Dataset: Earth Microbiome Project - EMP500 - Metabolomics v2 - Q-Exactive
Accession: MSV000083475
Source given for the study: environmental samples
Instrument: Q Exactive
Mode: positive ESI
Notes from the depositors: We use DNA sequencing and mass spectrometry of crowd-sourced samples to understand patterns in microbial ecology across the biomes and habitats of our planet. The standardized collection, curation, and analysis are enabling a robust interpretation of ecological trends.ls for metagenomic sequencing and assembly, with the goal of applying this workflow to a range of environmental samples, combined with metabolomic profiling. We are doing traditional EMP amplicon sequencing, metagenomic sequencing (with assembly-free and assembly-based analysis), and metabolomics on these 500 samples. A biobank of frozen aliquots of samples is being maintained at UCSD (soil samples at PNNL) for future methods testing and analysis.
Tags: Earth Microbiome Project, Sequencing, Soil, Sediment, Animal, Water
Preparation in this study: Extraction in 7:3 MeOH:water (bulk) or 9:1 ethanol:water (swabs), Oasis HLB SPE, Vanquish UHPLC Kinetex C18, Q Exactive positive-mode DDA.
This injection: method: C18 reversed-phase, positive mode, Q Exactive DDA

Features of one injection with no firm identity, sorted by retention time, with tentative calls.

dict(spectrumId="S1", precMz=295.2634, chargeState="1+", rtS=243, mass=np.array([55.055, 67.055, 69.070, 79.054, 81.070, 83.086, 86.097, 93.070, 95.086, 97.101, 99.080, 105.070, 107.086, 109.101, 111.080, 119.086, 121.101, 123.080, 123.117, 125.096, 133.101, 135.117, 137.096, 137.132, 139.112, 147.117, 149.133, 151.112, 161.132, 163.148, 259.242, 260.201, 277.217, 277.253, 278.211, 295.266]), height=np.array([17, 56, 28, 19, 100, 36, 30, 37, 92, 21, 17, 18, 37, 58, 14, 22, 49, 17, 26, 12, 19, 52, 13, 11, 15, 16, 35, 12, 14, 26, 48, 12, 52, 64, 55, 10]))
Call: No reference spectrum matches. Formula: undetermined. Precursor loses H2O to 277.253, 2 H2O to 259.242. Fragments with one fitting formula: 163.148 C12H19+, 151.112 C10H15O+, 149.133 C11H17+, 139.112 C9H15O+, 137.132 C10H17+, 137.096 C9H13O+, 135.117 C10H15+, 125.096 C8H13O+, 123.117 C9H15+, 123.080 C8H11O+, 111.080 C7H11O+, 109.101 C8H13+, 107.086 C8H11+, 99.080 C6H11O+, 97.101 C7H13+, 95.086 C7H11+, 93.070 C7H9+, 86.097 C5H12N+, 83.086 C6H11+, 81.070 C6H9+, 79.054 C6H7+, 69.070 C5H9+, 67.055 C5H7+, 55.055 C4H7+.

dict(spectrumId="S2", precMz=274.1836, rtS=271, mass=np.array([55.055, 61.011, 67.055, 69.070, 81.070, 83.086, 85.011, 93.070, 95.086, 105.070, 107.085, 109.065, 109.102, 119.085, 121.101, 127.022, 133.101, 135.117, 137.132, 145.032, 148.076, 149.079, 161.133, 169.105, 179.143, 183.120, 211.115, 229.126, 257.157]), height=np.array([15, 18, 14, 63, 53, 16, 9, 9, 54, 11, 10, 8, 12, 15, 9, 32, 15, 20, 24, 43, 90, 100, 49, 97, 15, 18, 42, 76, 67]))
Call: Ion formula C14H28NO2S+; adduct and structure open.
Fragment ions: 55.055: C4H7+; 61.011: C2H5S+; 67.055: C5H7+; 69.070: C5H9+; 81.070: C6H9+ (loss of C8H19NO2S); 83.086: C6H11+ (loss of C8H17NO2S); 85.011: C4H5S+ (loss of C10H23NO2); 93.070: C7H9+ (loss of C7H19NO2S); 95.086: C7H11+ (loss of C7H17NO2S); 105.070: C8H9+ (loss of C6H19NO2S); 107.085: C8H11+ (loss of C6H17NO2S); 109.065: C7H9O+ (loss of C7H19NOS); 109.102: C8H13+ (loss of C6H15NO2S); 119.085: C9H11+ (loss of C5H17NO2S); 127.022: C6H7OS+ (loss of C8H21NO); 133.101: C10H13+ (loss of C4H15NO2S); 135.117: C10H15+ (loss of C4H13NO2S); 137.132: C10H17+ (loss of C4H11NO2S); 145.032: C6H9O2S+ (loss of C8H19N); 161.133: C12H17+ (loss of C2H11NO2S); 169.105: C10H17S+ (loss of C4H11NO2); 179.143: C12H19O+ (loss of C2H9NOS); 183.120: C11H19S+ (loss of C3H9NO2); 211.115: C12H19OS+ (loss of C2H9NO); 229.126: C12H21O2S+ (loss of C2H7N); 257.157: C14H25O2S+ (loss of NH3)

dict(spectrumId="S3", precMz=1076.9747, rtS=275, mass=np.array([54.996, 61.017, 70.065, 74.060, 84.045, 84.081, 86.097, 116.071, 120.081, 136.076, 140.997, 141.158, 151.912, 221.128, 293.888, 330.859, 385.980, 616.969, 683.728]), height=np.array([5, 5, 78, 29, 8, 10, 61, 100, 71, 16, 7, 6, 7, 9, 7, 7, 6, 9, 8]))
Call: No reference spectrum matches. Formula: undetermined. Fragments with one fitting formula: 136.076 C8H10NO+, 120.081 C8H10N+, 116.071 C5H10NO2+, 86.097 C5H12N+, 84.081 C5H10N+, 84.045 C4H6NO+, 74.060 C3H8NO+, 70.065 C4H8N+.

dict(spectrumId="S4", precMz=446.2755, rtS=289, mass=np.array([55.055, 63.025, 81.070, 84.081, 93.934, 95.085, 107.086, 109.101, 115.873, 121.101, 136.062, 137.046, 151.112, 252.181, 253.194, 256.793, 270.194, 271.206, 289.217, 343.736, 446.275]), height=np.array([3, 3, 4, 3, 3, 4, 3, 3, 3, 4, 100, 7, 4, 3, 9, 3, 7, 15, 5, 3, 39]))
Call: Best ion formula, uncertain: C22H40NO8+. This ion alone may not settle the call. Much of the strong signal is not assigned to this ion.

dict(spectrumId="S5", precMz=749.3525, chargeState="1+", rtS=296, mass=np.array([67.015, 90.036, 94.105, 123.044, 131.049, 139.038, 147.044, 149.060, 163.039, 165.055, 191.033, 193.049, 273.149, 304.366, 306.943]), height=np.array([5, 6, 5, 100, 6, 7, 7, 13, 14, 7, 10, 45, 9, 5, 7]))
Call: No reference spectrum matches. Ranked ion formulas (unconfirmed): C42H53O12+, score 0.42. Fragments with one fitting formula: 131.049 C9H7O+, 123.044 C7H7O2+.

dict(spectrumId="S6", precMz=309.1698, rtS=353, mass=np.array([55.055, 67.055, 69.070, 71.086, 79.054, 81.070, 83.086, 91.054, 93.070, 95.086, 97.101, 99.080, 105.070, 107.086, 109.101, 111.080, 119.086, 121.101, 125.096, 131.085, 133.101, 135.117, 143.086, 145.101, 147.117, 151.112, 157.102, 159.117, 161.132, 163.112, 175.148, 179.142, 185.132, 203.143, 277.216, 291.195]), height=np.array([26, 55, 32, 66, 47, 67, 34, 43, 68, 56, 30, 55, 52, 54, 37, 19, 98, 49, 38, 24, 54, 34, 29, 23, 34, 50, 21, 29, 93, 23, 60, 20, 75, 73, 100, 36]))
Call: Ion formula C17H25O5+; adduct and structure open.
Fragment ions: 55.055: C4H7+; 67.055: C5H7+; 69.070: C5H9+; 71.086: C5H11+; 79.054: C6H7+; 81.070: C6H9+; 83.086: C6H11+; 91.054: C7H7+; 93.070: C7H9+; 95.086: C7H11+; 97.101: C7H13+; 99.080: C6H11O+; 105.070: C8H9+; 107.086: C8H11+; 109.101: C8H13+; 111.080: C7H11O+ (loss of C10H14O4); 119.086: C9H11+ (loss of C8H14O5); 125.096: C8H13O+ (loss of C9H12O4); 131.085: C10H11+ (loss of C7H14O5); 133.101: C10H13+ (loss of C7H12O5); 135.117: C10H15+ (loss of C7H10O5); 143.086: C11H11+ (loss of C6H14O5); 145.101: C11H13+ (loss of C6H12O5); 147.117: C11H15+ (loss of C6H10O5); 151.112: C10H15O+ (loss of C7H10O4); 157.102: C12H13+ (loss of C5H12O5); 159.117: C12H15+ (loss of C5H10O5); 161.132: C12H17+ (loss of C5H8O5); 163.112: C11H15O+ (loss of C6H10O4); 175.148: C13H19+ (loss of C4H6O5); 179.142: C12H19O+ (loss of C5H6O4); 185.132: C14H17+ (loss of C3H8O5); 203.143: C14H19O+ (loss of C3H6O4)

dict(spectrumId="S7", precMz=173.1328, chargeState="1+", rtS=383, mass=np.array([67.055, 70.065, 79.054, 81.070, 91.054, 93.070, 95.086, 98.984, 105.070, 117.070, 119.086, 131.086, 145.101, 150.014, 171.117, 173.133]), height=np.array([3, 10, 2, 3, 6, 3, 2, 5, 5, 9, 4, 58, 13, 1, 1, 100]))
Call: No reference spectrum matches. Formula: undetermined. Precursor loses C2H4 to 145.101, C3H6 to 131.086, C4H8 to 117.070. Fragments with one fitting formula: 145.101 C11H13+, 131.086 C10H11+, 119.086 C9H11+, 117.070 C9H9+, 105.070 C8H9+, 93.070 C7H9+, 91.054 C7H7+, 81.070 C6H9+.

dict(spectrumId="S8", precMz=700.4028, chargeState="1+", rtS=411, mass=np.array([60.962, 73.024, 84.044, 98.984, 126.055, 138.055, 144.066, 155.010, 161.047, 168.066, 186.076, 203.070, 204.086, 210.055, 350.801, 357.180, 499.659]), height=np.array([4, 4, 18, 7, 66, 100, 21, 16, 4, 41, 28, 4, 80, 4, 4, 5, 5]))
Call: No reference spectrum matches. Ranked ion formulas (unconfirmed): C37H59NNaO10+, score 0.48. Fragments with one fitting formula: 168.066 C8H10NO3+, 144.066 C6H10NO3+, 138.055 C7H8NO2+, 126.055 C6H8NO2+, 84.044 C4H6NO+.

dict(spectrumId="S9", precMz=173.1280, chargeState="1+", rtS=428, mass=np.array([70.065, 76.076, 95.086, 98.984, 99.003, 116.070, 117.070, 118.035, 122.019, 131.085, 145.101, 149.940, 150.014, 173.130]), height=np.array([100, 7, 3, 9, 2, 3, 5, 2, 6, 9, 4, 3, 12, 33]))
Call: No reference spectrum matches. Formula: undetermined. Fragments with one fitting formula: 76.076 C3H10NO+, 70.065 C4H8N+.

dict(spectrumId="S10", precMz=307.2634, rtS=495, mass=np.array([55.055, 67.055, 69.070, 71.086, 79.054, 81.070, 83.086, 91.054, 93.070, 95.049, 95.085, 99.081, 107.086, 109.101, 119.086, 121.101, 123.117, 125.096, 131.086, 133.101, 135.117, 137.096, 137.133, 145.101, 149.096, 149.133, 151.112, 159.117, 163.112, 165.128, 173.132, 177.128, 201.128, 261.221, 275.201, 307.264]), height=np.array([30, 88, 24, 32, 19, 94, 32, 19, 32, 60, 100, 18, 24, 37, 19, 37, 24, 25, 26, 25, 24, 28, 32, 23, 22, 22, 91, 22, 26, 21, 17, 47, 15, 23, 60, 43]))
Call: Ion formula C20H35O2+; adduct and structure open.
Fragment ions: 55.055: C4H7+; 67.055: C5H7+; 69.070: C5H9+; 71.086: C5H11+; 79.054: C6H7+; 81.070: C6H9+; 83.086: C6H11+; 91.054: C7H7+; 93.070: C7H9+; 95.049: C6H7O+; 95.085: C7H11+; 99.081: C6H11O+; 107.086: C8H11+; 109.101: C8H13+ (loss of C12H22O2); 119.086: C9H11+ (loss of C11H24O2); 123.117: C9H15+ (loss of C11H20O2); 125.096: C8H13O+ (loss of C12H22O); 131.086: C10H11+ (loss of C10H24O2); 133.101: C10H13+ (loss of C10H22O2); 135.117: C10H15+ (loss of C10H20O2); 137.096: C9H13O+ (loss of C11H22O); 137.133: C10H17+ (loss of C10H18O2); 145.101: C11H13+ (loss of C9H22O2); 149.096: C10H13O+ (loss of C10H22O); 149.133: C11H17+ (loss of C9H18O2); 151.112: C10H15O+ (loss of C10H20O); 159.117: C12H15+ (loss of C8H20O2); 163.112: C11H15O+ (loss of C9H20O); 165.128: C11H17O+ (loss of C9H18O); 177.128: C12H17O+ (loss of C8H18O); 261.221: C18H29O+ (loss of C2H6O); 307.264: C20H35O2+ precursor
